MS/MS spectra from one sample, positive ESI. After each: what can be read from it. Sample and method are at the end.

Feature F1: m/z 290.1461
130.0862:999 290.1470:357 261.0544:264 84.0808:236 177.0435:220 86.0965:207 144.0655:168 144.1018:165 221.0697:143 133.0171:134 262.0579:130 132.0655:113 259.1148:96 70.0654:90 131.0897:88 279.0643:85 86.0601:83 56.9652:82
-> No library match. No formula scored well. By mass alone: 144.1018 C7H14NO2+, 144.0655 C6H10NO3+, 132.0655 C5H10NO3+, 130.0862 C6H12NO2+, 86.0965 C5H12N+, 86.0601 C4H8NO+, 84.0808 C5H10N+, 70.0654 C4H8N+. tR 0.8 min.

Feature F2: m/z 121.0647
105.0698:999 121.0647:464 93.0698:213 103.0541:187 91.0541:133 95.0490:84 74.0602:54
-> The ion is C8H9O+. tR 0.8 min.

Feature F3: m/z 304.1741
245.1281:999[C14H17N2O2+ (loss of CH5N3)] 304.1758:911[C15H22N5O2+ precursor] 217.1336:303[C13H17N2O+ (loss of C2H5N3O)] 159.1127:183[C7H15N2O2+] 287.1496:168[C15H19N4O2+ (loss of NH3)] 86.0964:150[C5H12N+] 98.0599:111[C5H8NO+] 187.1439:82[C9H19N2O2+] 246.1314:80 72.0810:74[C4H10N+] 84.0808:63[C5H10N+] 120.0807:59[C8H10N+] 244.1442:58[C14H18N3O+ (loss of CH4N2O)] 70.0654:57[C4H8N+] 130.0649:55[C9H8N+] 200.1070:47[C13H14NO+] 277.0264:47 144.0808:44[C10H10N+]
-> Likely N=C(N)NCCCC1NC(=O)C(Cc2ccccc2)NC1=O or a close isomer (C15H21N5O2, [M+H]+). Class: Carboxylic acids and derivatives. tR 0.8 min.
Structure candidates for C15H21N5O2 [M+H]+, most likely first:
- N=C(N)NCCCC1NC(=O)C(Cc2ccccc2)NC1=O (0.74)
- other (0.26)

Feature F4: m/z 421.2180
230.1386:999[C11H20NO4+] 337.1754:503[C17H25N2O5+ (loss of CH8O4)] 86.0965:482[C5H12N+] 148.1120:401[C10H14N+] 248.1492:374[C11H22NO5+] 188.0706:278[C11H10NO2+] 164.1069:265[C10H14NO+] 84.0808:264[C5H10N+] 385.1977:220[C18H29N2O7+ (loss of 2 H2O)] 241.1545:210[C12H21N2O3+] 338.2077:168 81.0336:151[C5H5O+] 212.1280:139[C11H18NO3+] 165.1386:131[C10H17N2+] 195.1491:116[C11H19N2O+] 367.1851:109[C18H27N2O6+ (loss of 3 H2O)] 70.0654:101[C4H8N+] 403.2097:89
-> Likely formula C18H32N2O9 ([M+H]+, ion C18H33N2O9+). A better scan would help confirm this. tR 0.8 min.

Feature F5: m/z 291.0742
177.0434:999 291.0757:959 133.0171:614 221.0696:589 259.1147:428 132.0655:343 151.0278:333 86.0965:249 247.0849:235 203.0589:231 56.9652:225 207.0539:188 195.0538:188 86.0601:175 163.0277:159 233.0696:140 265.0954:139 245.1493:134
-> Reads as calcium adduct ion (CaC10H19O7+). tR 0.8 min.

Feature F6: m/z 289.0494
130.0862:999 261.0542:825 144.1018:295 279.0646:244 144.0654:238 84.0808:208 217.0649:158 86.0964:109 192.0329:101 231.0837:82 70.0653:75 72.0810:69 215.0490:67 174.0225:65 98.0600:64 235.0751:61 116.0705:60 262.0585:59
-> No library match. Candidate ion formulas, none certain: C12H15Cl2N2O2+ (63% of fragment height); C10H13N2O6S+ (74% of fragment height). Mass differences fit CO to 261.0542. By mass alone: 144.0654 C6H10NO3+, 130.0862 C6H12NO2+, 116.0705 C5H10NO2+, 98.0600 C5H8NO+, 86.0964 C5H12N+, 84.0808 C5H10N+, 72.0810 C4H10N+, 70.0653 C4H8N+. tR 0.8 min.

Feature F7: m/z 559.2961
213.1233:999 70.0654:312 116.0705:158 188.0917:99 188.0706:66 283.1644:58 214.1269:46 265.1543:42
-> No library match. Candidate ion formulas, none certain: C25H43N4O10+ (96% of fragment height). By mass alone: 116.0705 C5H10NO2+, 70.0654 C4H8N+. tR 0.9 min.

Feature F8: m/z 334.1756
221.0920:999[C11H13N2O3+] 86.0965:899[C5H12N+] 175.0866:686[C10H11N2O+] 159.0916:233[C10H11N2+] 130.0650:179[C9H8N+] 203.0813:177[C11H11N2O2+] 158.0598:133[C10H8NO+] 105.0699:129[C8H9+] 334.1776:111[C17H24N3O4+ precursor] 233.0697:103 116.0706:100[C5H10NO2+] 70.0654:95[C4H8N+] 84.0809:75[C5H10N+] 157.0758:70[C10H9N2+] 144.0808:70[C10H10N+] 317.1134:69 72.0809:66[C4H10N+] 130.0862:65[C6H12NO2+]
-> Likely formula C17H23N3O4 ([M+H]+, ion C17H24N3O4+). A better scan would help confirm this. tR 0.9 min.

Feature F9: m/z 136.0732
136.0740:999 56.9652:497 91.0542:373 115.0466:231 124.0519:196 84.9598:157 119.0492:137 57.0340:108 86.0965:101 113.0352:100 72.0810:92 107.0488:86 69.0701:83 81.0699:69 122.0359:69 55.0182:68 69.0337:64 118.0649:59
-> The ion is C6H11NNaO+. This ion alone may not settle the call. tR 0.9 min.

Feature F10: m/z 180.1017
162.0753:999 108.0443:818[C6H6NO+ (loss of C4H8O)] 105.0698:775[C8H9+ (loss of C2H5NO2)] 84.0444:754[C4H6NO+ (loss of C6H8O)] 72.0446:716[C3H6NO+] 180.1007:575[C10H14NO2+ precursor] 152.0705:561[C8H10NO2+ (loss of C2H4)] 86.0965:452 144.0654:445 162.0905:439[C10H12NO+ (loss of H2O)] 60.0448:418[C2H6NO+] 111.9682:418 121.0754:345 84.0808:344[C5H10N+ (loss of C5H4O2)] 121.0643:316[C8H9O+ (loss of C2H5NO)] 134.0603:286[C8H8NO+ (loss of C2H6O)] 85.0284:272[C4H5O2+ (loss of C6H9N)] 126.0550:267[C6H8NO2+ (loss of C4H6)]
-> Likely formula C10H13NO2 ([M+H]+, ion C10H14NO2+). tR 0.9 min.

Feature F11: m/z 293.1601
219.1605:999[C12H19N4+ (loss of C2H2O3)] 276.1439:578 247.1552:517[C13H19N4O+ (loss of CH2O2)] 230.1387:457 258.1333:454 86.0965:377[C5H12N+] 293.1588:354[C14H21N4O3+ precursor] 132.1018:233[C6H14NO2+] 83.0605:210[C4H7N2+] 162.0760:192 139.1229:190[C8H15N2+] 84.0808:185[C5H10N+] 72.0810:180[C4H10N+] 120.0807:180[C8H10N+] 70.0654:150[C4H8N+] 248.1276:141 88.0393:120[C3H6NO2+] 212.1274:114[C11H18NO3+ (loss of C3H3N3)]
-> Best ion formula, uncertain: C14H21N4O3+. Class: Carboxylic acids and derivatives. A better scan would help confirm this. tR 0.9 min.

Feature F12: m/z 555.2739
309.1800:999 150.0913:332[C9H12NO+] 72.0810:292[C4H10N+] 339.1912:263 182.1174:230[C10H16NO2+] 231.1703:187[C11H23N2O3+] 213.1229:184[C10H17N2O3+] 357.2012:149[C17H29N2O6+] 188.0706:136[C11H10NO2+] 116.0706:136[C5H10NO2+] 210.1124:136[C11H16NO3+] 86.0964:134[C5H12N+] 375.2125:129[C17H31N2O7+] 164.1071:123[C10H14NO+] 70.0654:108[C4H8N+] 308.1674:86 310.1829:86 216.1229:74[C10H18NO4+]
-> Best ion formula, uncertain: C23H43N2O13+. A better scan would help confirm this. tR 0.9 min.

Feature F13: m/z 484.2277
484.2280:999[C20H35N3NaO9+ precursor] 188.0705:394[C11H10NO2+] 72.0810:359[C4H10N+] 364.1848:306 322.1741:245[C14H25N3NaO4+] 70.0654:199[C4H8N+] 86.0965:187[C5H12N+] 231.1710:182 228.0843:169[C8H15NNaO5+] 448.2056:165 225.1211:135[C9H18N2NaO3+] 116.0705:135[C5H10NO2+] 387.1738:132[C15H28N2NaO8+ (loss of C5H7NO)] 267.1310:128[C11H20N2NaO4+] 138.0525:114[C5H9NNaO2+] 205.0972:106[C11H13N2O2+] 180.0766:97[C8H10N3O2+] 251.1357:84[C11H20N2NaO3+]
-> Likely formula C20H35N3O9 ([M+Na]+, ion C20H35N3NaO9+). tR 0.9 min.
Structure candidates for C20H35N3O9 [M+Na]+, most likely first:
- CC(C)CC(NC(=O)C(C)NCC(=O)C(O)C(O)C(O)CO)C(=O)N1CCCC1C(=O)O (in silico) (0.11)
- other (0.89)

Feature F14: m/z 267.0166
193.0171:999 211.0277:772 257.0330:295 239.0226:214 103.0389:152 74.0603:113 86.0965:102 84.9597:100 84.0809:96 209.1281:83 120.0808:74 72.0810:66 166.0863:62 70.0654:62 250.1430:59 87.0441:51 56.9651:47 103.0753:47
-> Likely metal adduct ion. tR 0.9 min.

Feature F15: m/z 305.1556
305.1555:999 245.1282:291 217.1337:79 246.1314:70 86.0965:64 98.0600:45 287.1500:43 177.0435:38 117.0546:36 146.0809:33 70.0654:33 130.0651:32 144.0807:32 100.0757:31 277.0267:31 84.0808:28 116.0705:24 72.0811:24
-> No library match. No formula scored well. By mass alone: 100.0757 C5H10NO+, 98.0600 C5H8NO+, 86.0965 C5H12N+, 84.0808 C5H10N+, 72.0811 C4H10N+, 70.0654 C4H8N+. tR 0.9 min.

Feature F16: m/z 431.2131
72.0810:999[C4H10N+] 116.0705:515[C5H10NO2+] 298.1389:273[C13H20N3O5+] 199.0711:252[C8H11N2O4+] 86.0965:241[C5H12N+] 217.0820:179[C8H13N2O5+] 70.0654:155[C4H8N+] 227.0794:136[C10H13NO5+•] 215.1392:101[C10H19N2O3+] 188.0698:100[C11H10NO2+] 126.0549:93[C6H8NO2+] 270.1443:88[C12H20N3O4+] 203.1021:83[C8H15N2O4+] 171.0762:80[C7H11N2O3+] 253.1181:78[C12H17N2O4+] 189.0869:69[C7H13N2O4+] 305.1382:65 197.1282:57[C10H17N2O2+]
-> Likely formula C18H30N4O8 ([M+H]+, ion C18H31N4O8+). tR 0.9 min.

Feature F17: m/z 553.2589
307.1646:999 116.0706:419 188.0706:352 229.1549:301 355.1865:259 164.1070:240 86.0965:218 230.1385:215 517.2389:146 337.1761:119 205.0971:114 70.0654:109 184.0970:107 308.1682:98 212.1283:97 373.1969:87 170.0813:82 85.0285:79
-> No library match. No formula scored well. Mass differences fit 2 H2O to 517.2389, C12H20O10 to 229.1549. By mass alone: 170.0813 C8H12NO3+, 164.1070 C10H14NO+, 116.0706 C5H10NO2+, 86.0965 C5H12N+, 85.0285 C4H5O2+, 70.0654 C4H8N+. tR 0.9 min.

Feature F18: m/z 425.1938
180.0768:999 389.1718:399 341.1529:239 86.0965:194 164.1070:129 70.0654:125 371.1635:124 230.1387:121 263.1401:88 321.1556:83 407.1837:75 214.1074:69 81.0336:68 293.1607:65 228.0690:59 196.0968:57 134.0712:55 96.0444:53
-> Best ion formula, uncertain: C20H29N2O8+. A better scan would help confirm this. tR 0.9 min.

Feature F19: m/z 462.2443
235.1441:999[C13H19N2O2+] 263.1388:819 283.1647:773[C14H23N2O4+] 188.0917:652[C8H14NO4+] 116.0706:630[C5H10NO2+] 378.2026:513[C19H28N3O5+ (loss of CH8O4)] 212.1281:263[C11H18NO3+] 230.1388:241[C11H20NO4+] 265.1543:237[C14H21N2O3+] 301.1751:220[C14H25N2O5+] 293.1490:207 311.1593:199[C15H23N2O5+] 237.1596:151[C13H21N2O2+] 86.0965:143[C5H12N+] 70.0654:139[C4H8N+] 122.0600:139[C7H8NO+] 99.0553:134[C4H7N2O+] 164.1070:130[C10H14NO+]
-> Likely formula C20H35N3O9 ([M+H]+, ion C20H36N3O9+). tR 0.9 min.
Structure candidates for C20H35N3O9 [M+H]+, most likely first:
- CC(C)CC(NC(=O)C(C)NCC(=O)C(O)C(O)C(O)CO)C(=O)N1CCCC1C(=O)O (in silico) (0.07)
- CCC(C)C(NC(=O)C(C)NCC(=O)C(O)C(O)C(O)CO)C(=O)N1CCCC1C(=O)O (in silico) (0.05)
- other (0.88)

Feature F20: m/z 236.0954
70.0654:999[C4H8N+] 69.0702:744[C5H9+] 190.1224:720 86.0965:486[C5H12N+] 115.0754:465[C6H11O2+] 97.0648:326[C6H9O+] 219.0684:322[C9H15O4S+ (loss of NH3)] 116.0706:265[C5H10NO2+] 151.1230:255 84.0809:250[C5H10N+] 146.0600:224[C9H8NO+ (loss of H10O3S)] 120.0808:221[C8H10N+] 87.0263:164[C4H7S+] 166.0862:160[C9H12NO2+ (loss of H6O2S)] 72.0810:149[C4H10N+] 119.0730:137[C8H9N+•] 213.9227:131 110.0712:111
-> Best ion formula, uncertain: C9H18NO4S+. The call may need more than this one scan. tR 0.9 min.
Structure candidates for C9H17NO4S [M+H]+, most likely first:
- 6-(2-amino-2-carboxyethyl)sulfanylhexanoic acid, NC(CSCCCCCC(=O)O)C(=O)O (0.26)
- other (0.74)

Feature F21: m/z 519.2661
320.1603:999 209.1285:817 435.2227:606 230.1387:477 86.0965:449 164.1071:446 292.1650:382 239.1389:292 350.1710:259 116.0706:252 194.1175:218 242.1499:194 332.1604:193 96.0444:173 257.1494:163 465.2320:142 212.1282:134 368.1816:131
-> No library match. No formula scored well. By mass alone: 164.1071 C10H14NO+, 116.0706 C5H10NO2+, 96.0444 C5H6NO+, 86.0965 C5H12N+. tR 1.0 min.

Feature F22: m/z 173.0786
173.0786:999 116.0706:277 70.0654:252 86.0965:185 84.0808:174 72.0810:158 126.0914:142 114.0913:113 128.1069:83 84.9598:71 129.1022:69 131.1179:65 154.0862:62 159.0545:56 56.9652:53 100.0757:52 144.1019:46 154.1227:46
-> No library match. No formula scored well. By mass alone: 116.0706 C5H10NO2+, 100.0757 C5H10NO+, 70.0654 C4H8N+. tR 1.0 min.

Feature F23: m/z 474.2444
216.1232:999[C10H18NO4+] 295.1645:782[C15H23N2O4+] 438.2234:717[C21H32N3O7+ (loss of 2 H2O)] 213.1234:704[C10H17N2O3+] 390.2025:644[C20H28N3O5+ (loss of CH8O4)] 247.1440:524[C14H19N2O2+] 198.1124:475[C10H16NO3+] 70.0654:433[C4H8N+] 180.1018:413[C10H14NO2+] 277.1541:343[C15H21N2O3+] 420.2131:271[C21H30N3O6+ (loss of 3 H2O)] 150.0913:264[C9H12NO+] 303.1219:191 116.0706:181[C5H10NO2+] 275.1386:155 323.1595:135[C16H23N2O5+] 98.0600:131[C5H8NO+] 232.1180:121[C10H18NO5+]
-> Likely formula C21H35N3O9 ([M+H]+, ion C21H36N3O9+). tR 1.0 min.
Structure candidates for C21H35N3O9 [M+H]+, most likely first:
- CC(C)C(NCC(=O)C(O)C(O)C(O)CO)C(=O)N1CCCC1C(=O)N1CCCC1C(=O)O (in silico) (0.21)
- other (0.79)

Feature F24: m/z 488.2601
230.1387:999[C11H20NO4+] 213.1232:684[C10H17N2O3+] 309.1800:532[C16H25N2O4+] 404.2180:519[C21H30N3O5+ (loss of CH8O4)] 212.1280:483[C11H18NO3+] 452.2390:450[C22H34N3O7+ (loss of 2 H2O)] 261.1594:442[C15H21N2O2+] 70.0654:428[C4H8N+] 194.1175:357[C11H16NO2+] 164.1070:275[C10H14NO+] 291.1695:255[C16H23N2O3+] 434.2285:220[C22H32N3O6+ (loss of 3 H2O)] 116.0705:143[C5H10NO2+] 289.1542:133 86.0965:116[C5H12N+] 98.0600:110[C5H8NO+] 248.1491:107[C11H22NO5+] 337.1753:94[C17H25N2O5+]
-> Likely formula C22H37N3O9 ([M+H]+, ion C22H38N3O9+). tR 1.0 min.
Structure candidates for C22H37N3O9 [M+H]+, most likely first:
- CC(C)CC(NCC(=O)C(O)C(O)C(O)CO)C(=O)N1CCCC1C(=O)N1CCCC1C(=O)O (in silico) (0.09)
- CCC(C)C(NCC(=O)C(O)C(O)C(O)CO)C(=O)N1CCCC1C(=O)N1CCCC1C(=O)O (in silico) (0.05)
- other (0.86)

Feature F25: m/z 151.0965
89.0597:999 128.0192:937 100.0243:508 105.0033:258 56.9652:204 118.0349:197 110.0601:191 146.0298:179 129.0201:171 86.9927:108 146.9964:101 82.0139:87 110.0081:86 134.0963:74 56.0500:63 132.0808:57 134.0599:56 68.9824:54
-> [M+H]+ of C6H14O4, probably Triethylene glycol, OCCOCCOCCO. Much of the strong signal is not assigned to this ion. tR 1.0 min.

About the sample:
Sample origin: Homo sapiens
Acquired on: Q Exactive
Study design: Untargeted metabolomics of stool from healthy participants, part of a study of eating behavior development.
Run details: method: C18 RP-UHPLC, Q Exactive, positive mode; material: stool; clinical group: healthy; extract: ethanol-water (9:1)
Project: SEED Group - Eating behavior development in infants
Tags: Metabolomics
